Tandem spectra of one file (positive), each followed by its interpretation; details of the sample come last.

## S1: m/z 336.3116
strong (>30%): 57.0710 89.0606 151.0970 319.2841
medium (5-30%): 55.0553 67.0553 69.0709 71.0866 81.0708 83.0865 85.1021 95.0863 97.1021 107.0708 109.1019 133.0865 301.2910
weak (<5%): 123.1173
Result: Likely Triethylene Glycol Monododecyl Ether, CCCCCCCCCCCCOCCOCCOCCO or a close isomer (C18H38O4, [M+NH4]+). Likely class: Organooxygen compounds. Retention time: 331 s.
Fragment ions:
  319.2841 C18H39O4+
  151.0970 C6H15O4+
  123.1173 C9H15+
  109.1019 C8H13+
  107.0708 C4H11O3+
  97.1021 C7H13+
  95.0863 C7H11+
  85.1021 C6H13+
  83.0865 C6H11+
  81.0708 C6H9+
  71.0866 C5H11+
  69.0709 C5H9+
  67.0553 C5H7+
  57.0710 C4H9+
  55.0553 C4H7+
Ranked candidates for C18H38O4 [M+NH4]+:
  Triethylene Glycol Monododecyl Ether, CCCCCCCCCCCCOCCOCCOCCO: 0.77
  2-[2-[2-(10-methylundecoxy)ethoxy]ethoxy]ethanol, CC(C)CCCCCCCCCOCCOCCOCCO: 0.03
  not listed: 0.20

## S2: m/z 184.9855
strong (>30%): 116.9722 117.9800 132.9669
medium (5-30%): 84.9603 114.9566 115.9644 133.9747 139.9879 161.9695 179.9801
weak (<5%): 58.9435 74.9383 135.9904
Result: Likely inorganic or metal-containing ion. Retention time: 315 s.

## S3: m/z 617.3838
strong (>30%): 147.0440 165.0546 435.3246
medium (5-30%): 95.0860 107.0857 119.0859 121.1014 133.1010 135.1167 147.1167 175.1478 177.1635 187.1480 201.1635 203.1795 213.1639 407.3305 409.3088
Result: Ion C39H53O6+, likely [M+H]+ of C39H52O6; structure open. Retention time: 313 s.
Fragment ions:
  407.3305 C29H43O+
  213.1639 C16H21+
  203.1795 C15H23+
  201.1635 C15H21+
  187.1480 C14H19+
  177.1635 C13H21+
  175.1478 C13H19+
  165.0546 C9H9O3+
  147.1167 C11H15+
  147.0440 C9H7O2+
  135.1167 C10H15+
  133.1010 C10H13+
  121.1014 C9H13+
  119.0859 C9H11+
  107.0857 C8H11+
  95.0860 C7H11+

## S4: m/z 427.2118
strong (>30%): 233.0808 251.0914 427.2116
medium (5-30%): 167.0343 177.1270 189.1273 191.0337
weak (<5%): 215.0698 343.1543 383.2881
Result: Tentative composition C25H31O6+. Retention time: 328 s.
Fragment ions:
  427.2116 C25H31O6+ (precursor)
  343.1543 C20H23O5+
  251.0914 C13H15O5+
  233.0808 C13H13O4+
  215.0698 C13H11O3+
  191.0337 C10H7O4+
  189.1273 C13H17O+
  177.1270 C12H17O+
  167.0343 C8H7O4+

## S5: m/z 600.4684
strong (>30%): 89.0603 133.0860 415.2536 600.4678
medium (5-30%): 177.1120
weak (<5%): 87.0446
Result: Likely Polidocanol, CCCCCCCCCCCCOCCOCCOCCOCCOCCOCCOCCOCCOCCO or a close isomer (C30H62O10, [M+NH4]+). Retention time: 325 s.
Fragment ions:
  600.4678 C30H66NO10+ (precursor)
  415.2536 C18H39O10+
  177.1120 C8H17O4+
  133.0860 C6H13O3+
  89.0603 C4H9O2+
  87.0446 C4H7O2+
Ranked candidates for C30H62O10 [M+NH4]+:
  Polidocanol, CCCCCCCCCCCCOCCOCCOCCOCCOCCOCCOCCOCCOCCO: 0.85
  not listed: 0.15

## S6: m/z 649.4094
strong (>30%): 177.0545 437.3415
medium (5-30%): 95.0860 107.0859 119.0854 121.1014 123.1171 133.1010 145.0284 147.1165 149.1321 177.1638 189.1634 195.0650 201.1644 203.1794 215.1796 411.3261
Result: Tentatively Eucalyptolic acid, COc1cc(C=CC(=O)OC2C(O)CC3(C)C(CCC4(C)C3CC=C3C5CC(C)(C)CCC5(C(=O)O)CCC34C)C2(C)C)ccc1O or a related isomer (C40H56O7, [M+H]+). Likely class: Prenol lipids. Retention time: 333 s.
Fragment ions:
  437.3415 C30H45O2+
  411.3261 C28H43O2+
  215.1796 C16H23+
  203.1794 C15H23+
  201.1644 C15H21+
  195.0650 C10H11O4+
  189.1634 C14H21+
  177.1638 C13H21+
  177.0545 C10H9O3+
  149.1321 C11H17+
  147.1165 C11H15+
  145.0284 C9H5O2+
  133.1010 C10H13+
  123.1171 C9H15+
  121.1014 C9H13+
  119.0854 C9H11+
  107.0859 C8H11+
  95.0860 C7H11+

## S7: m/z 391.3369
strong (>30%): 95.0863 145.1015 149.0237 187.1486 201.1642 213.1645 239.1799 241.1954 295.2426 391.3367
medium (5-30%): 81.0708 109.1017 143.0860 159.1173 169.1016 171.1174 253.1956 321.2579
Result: Tentative composition C29H43+. Retention time: 330 s.
Fragment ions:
  391.3367 C29H43+ (precursor)
  321.2579 C24H33+
  295.2426 C22H31+
  253.1956 C19H25+
  241.1954 C18H25+
  239.1799 C18H23+
  213.1645 C16H21+
  201.1642 C15H21+
  187.1486 C14H19+
  171.1174 C13H15+
  169.1016 C13H13+
  159.1173 C12H15+
  145.1015 C11H13+
  143.0860 C11H11+
  109.1017 C8H13+
  95.0863 C7H11+
  81.0708 C6H9+

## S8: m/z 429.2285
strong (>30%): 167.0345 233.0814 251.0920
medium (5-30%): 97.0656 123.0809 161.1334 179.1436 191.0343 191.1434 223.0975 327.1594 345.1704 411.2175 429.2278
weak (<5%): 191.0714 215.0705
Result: Tentative composition C25H33O6+. Retention time: 330 s.
Fragment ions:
  429.2278 C25H33O6+ (precursor)
  411.2175 C25H31O5+
  345.1704 C20H25O5+
  327.1594 C20H23O4+
  251.0920 C13H15O5+
  233.0814 C13H13O4+
  223.0975 C12H15O4+
  215.0705 C13H11O3+
  191.1434 C13H19O+
  191.0714 C11H11O3+
  191.0343 C10H7O4+
  179.1436 C12H19O+
  167.0345 C8H7O4+
  161.1334 C12H17+
  123.0809 C8H11O+
  97.0656 C6H9O+

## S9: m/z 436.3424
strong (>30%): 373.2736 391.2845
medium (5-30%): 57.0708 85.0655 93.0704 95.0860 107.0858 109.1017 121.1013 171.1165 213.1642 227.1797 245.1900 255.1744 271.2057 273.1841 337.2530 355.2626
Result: Ion C26H46NO4+, likely [M+NH4]+ of C26H42O4; structure open. Retention time: 327 s.
Fragment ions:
  391.2845 C24H39O4+
  373.2736 C24H37O3+
  355.2626 C24H35O2+
  337.2530 C24H33O+
  245.1900 C17H25O+
  227.1797 C17H23+
  213.1642 C16H21+
  171.1165 C13H15+
  121.1013 C9H13+
  109.1017 C8H13+
  107.0858 C8H11+
  95.0860 C7H11+
  93.0704 C7H9+
  85.0655 C5H9O+
  57.0708 C4H9+

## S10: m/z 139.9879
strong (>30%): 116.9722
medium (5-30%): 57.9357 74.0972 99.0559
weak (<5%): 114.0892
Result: Likely inorganic or metal-containing ion. This scan alone may not settle the call. Retention time: 326 s.

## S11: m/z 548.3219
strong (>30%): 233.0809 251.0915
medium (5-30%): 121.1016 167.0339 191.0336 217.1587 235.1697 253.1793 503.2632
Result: Tentative composition C30H46NO8+. Retention time: 318 s.
Fragment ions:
  503.2632 C28H39O8+
  253.1793 C15H25O3+
  251.0915 C13H15O5+
  235.1697 C15H23O2+
  233.0809 C13H13O4+
  217.1587 C15H21O+
  191.0336 C10H7O4+
  167.0339 C8H7O4+
  121.1016 C9H13+

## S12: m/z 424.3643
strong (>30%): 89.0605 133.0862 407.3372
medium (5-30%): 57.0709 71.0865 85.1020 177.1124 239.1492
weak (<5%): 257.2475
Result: Likely Laureth-5, CCCCCCCCCCCCOCCOCCOCCOCCOCCO or a close isomer (C22H46O6, [M+NH4]+). Likely class: Organooxygen compounds. Retention time: 332 s.
Fragment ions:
  407.3372 C22H47O6+
  239.1492 C10H23O6+
  85.1020 C6H13+
  71.0865 C5H11+
  57.0709 C4H9+
Ranked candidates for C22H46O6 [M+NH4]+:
  Laureth-5, CCCCCCCCCCCCOCCOCCOCCOCCOCCO: 0.75
  not listed: 0.25

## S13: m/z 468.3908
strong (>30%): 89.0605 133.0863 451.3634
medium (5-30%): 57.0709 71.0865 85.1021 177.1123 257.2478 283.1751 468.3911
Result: Tentatively Hexaethylene glycol monododecyl ether, CCCCCCCCCCCCOCCOCCOCCOCCOCCOCCO or a related isomer (C24H50O7, [M+NH4]+). Likely class: Organooxygen compounds. Retention time: 332 s.
Fragment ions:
  468.3911 C24H54NO7+ (precursor)
  451.3634 C24H51O7+
  283.1751 C12H27O7+
  257.2478 C16H33O2+
  85.1021 C6H13+
  71.0865 C5H11+
  57.0709 C4H9+
Ranked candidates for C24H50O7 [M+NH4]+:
  Hexaethylene glycol monododecyl ether, CCCCCCCCCCCCOCCOCCOCCOCCOCCOCCO: 0.66
  not listed: 0.34

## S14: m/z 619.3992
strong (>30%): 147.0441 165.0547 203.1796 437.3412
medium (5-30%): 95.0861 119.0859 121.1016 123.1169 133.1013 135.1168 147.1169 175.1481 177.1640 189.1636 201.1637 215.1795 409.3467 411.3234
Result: Tentatively 3-O-cis-Coumaroylmaslinic acid, CC1(C)CCC2(C(=O)O)CCC3(C)C(=CCC4C5(C)CC(O)C(OC(=O)C=Cc6ccc(O)cc6)C(C)(C)C5CCC43C)C2C1 or a related isomer (C39H54O6, [M+H]+). Likely class: Prenol lipids. Retention time: 326 s.
Fragment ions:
  437.3412 C30H45O2+
  409.3467 C29H45O+
  215.1795 C16H23+
  203.1796 C15H23+
  201.1637 C15H21+
  189.1636 C14H21+
  177.1640 C13H21+
  175.1481 C13H19+
  165.0547 C9H9O3+
  147.1169 C11H15+
  147.0441 C9H7O2+
  135.1168 C10H15+
  133.1013 C10H13+
  123.1169 C9H15+
  121.1016 C9H13+
  119.0859 C9H11+
  95.0861 C7H11+
Ranked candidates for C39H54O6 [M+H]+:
  3-O-cis-Coumaroylmaslinic acid, CC1(C)CCC2(C(=O)O)CCC3(C)C(=CCC4C5(C)CC(O)C(OC(=O)C=Cc6ccc(O)cc6)C(C)(C)C5CCC43C)C2C1: 0.17
  CC1CCC2(C(=O)O)CCC3(C)C(=CCC4C5(C)CC(O)C(OC(=O)C=Cc6ccc(O)cc6)C(C)(C)C5CCC43C)C2C1C: 0.09
  not listed: 0.74

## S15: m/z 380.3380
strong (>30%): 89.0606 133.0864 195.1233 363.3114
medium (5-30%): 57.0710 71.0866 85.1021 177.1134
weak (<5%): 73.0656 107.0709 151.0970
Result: Likely 3,6,9,12-Tetraoxatetracosan-1-ol, CCCCCCCCCCCCOCCOCCOCCOCCO or a close isomer (C20H42O5, [M+NH4]+). Likely class: Organooxygen compounds. Retention time: 332 s.
Fragment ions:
  363.3114 C20H43O5+
  195.1233 C8H19O5+
  151.0970 C6H15O4+
  107.0709 C4H11O3+
  85.1021 C6H13+
  73.0656 C4H9O+
  71.0866 C5H11+
  57.0710 C4H9+
Ranked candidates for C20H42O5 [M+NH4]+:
  3,6,9,12-Tetraoxatetracosan-1-ol, CCCCCCCCCCCCOCCOCCOCCOCCO: 0.81
  2-[2-[2-[2-(3-methylundecoxy)ethoxy]ethoxy]ethoxy]ethanol, CCCCCCCCC(C)CCOCCOCCOCCOCCO: 0.06
  not listed: 0.13

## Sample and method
Organism or sample type: Eucalyptus camaldulensis
MS platform: Q Exactive
Extract: ethyl acetate (100%)
Material: leaves
Method: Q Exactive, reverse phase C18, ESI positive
Title: sdiv ecometabolomics toydataset
Tags: ecometabolomics
